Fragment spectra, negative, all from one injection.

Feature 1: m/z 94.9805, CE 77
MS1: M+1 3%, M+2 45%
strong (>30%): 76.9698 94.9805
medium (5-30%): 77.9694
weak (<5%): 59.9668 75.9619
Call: Reads as inorganic or metal-containing ion. This scan alone may not settle the call. Estimated probability 0.78. RT = 1769 s

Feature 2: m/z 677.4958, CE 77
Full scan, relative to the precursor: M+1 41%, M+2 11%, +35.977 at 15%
strong (>30%): 61.9880 81.0344 [C5H5O-] 83.0501 [C5H7O-] 225.1607 [C12H21N2O2-] 451.3304 [C26H45NO5-•] 677.4983 [C36H65N6O6- precursor]
medium (5-30%): 228.1491 254.7807 266.0156 301.0305 331.9003 340.3852
Call: Tentative composition C36H65N6O6-. Estimated probability 0.81. RT = 1765 s

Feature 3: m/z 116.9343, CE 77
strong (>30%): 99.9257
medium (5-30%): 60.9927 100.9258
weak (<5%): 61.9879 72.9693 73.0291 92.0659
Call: Reads as inorganic or metal-containing ion. Estimated probability 0.80. The spectrum may be mixed. RT = 1772 s

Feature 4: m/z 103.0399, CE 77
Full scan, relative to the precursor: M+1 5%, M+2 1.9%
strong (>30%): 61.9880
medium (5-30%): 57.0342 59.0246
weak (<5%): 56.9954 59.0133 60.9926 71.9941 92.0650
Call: Composition C4H7O3-; not identified further. Much of the strong signal is not assigned to this ion. RT = 1774 s

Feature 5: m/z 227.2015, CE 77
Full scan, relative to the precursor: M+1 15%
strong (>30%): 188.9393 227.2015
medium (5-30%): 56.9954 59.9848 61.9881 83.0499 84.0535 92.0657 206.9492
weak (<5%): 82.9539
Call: Tentative composition C14H27O2-. Much of the strong signal is not assigned to this ion. RT = 1781 s

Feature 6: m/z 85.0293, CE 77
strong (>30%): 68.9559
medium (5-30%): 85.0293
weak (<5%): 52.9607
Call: Ion C4H5O2-, likely [M-H]- of C4H6O2; structure open. The spectrum may be mixed. RT = 1764 s

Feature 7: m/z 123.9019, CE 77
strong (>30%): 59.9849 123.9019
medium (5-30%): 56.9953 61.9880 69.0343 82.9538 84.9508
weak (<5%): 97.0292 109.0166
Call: Unassigned. The spectrum may be mixed. RT = 1789 s

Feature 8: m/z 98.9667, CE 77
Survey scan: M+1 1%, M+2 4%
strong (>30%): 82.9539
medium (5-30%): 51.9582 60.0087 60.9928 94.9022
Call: Reads as inorganic or metal-containing ion. Estimated probability 0.65. RT = 1769 s

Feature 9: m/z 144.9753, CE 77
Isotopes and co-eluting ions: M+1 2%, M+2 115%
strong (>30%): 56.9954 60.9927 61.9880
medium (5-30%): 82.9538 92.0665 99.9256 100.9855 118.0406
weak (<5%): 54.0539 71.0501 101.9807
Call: Losses from the precursor: CO2 to 100.9855. RT = 1785 s

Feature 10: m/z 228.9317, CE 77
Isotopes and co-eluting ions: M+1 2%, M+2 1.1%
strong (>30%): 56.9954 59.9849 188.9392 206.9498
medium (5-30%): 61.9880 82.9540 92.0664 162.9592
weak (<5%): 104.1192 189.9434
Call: Reads as inorganic or metal-containing ion. Estimated probability 0.80. RT = 1781 s

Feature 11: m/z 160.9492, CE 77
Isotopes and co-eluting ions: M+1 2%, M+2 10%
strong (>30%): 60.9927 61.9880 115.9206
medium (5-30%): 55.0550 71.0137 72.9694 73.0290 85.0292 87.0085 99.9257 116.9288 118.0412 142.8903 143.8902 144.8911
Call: Unknown. RT = 1769 s

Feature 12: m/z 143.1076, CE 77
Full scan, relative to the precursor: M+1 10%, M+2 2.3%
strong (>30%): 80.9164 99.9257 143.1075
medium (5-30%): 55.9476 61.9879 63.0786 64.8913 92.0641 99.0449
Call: Composition C8H15O2-; not identified further. Much of the strong signal is not assigned to this ion. RT = 1761 s

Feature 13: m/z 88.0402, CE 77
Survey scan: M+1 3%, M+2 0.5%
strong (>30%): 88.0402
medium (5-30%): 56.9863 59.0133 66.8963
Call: Ion C3H6NO2-, likely [M-H]- of C3H7NO2; structure open. RT = 1766 s

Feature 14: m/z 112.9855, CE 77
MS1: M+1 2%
strong (>30%): 68.9954 [CF3- (loss of CO2)]
weak (<5%): 67.0625 72.0185 84.0215 112.9853 [C2F3O2- precursor]
Call: [M-H]- of C2HF3O2; best candidate, uncertain: Trifluoroacetic acid, O=C(O)C(F)(F)F. Class: Carboxylic acids and derivatives. Estimated probability 0.56. RT = 1775 s.
Structure candidates for C2HF3O2 [M-H]-, most likely first: Trifluoroacetic acid, O=C(O)C(F)(F)F, p=56%; 2,2-difluoro-2-hydroxyacetyl fluoride, O=C(F)C(O)(F)F, p=10%; 3,3,4-trifluorodioxetane, FC1OOC1(F)F, p=4%; not listed, p=30%

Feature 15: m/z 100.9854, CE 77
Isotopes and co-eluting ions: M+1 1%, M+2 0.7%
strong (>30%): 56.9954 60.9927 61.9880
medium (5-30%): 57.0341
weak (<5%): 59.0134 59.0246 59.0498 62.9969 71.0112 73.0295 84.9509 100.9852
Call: Losses from the precursor: CO2 to 56.9954. RT = 1766 s

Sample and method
Species named by the depositors: Mus musculus
Instrument: Thermo Q Exactive Orbitrap
Preparation in this study: Stool homogenized in 50% acetonitrile, extracted with cold methanol containing labelled internal standards; 10 uL injected on HILIC (ZIC-pHILIC) LC-MS, Q Exactive Orbitrap, full scan with polarity switching, 85-1275 m/z; IDEOM processing.
This injection: chromatography: HILIC; Merck SeQuant ZIC-pHILIC (150 x 2.1mm,5um); material: Feces
Title: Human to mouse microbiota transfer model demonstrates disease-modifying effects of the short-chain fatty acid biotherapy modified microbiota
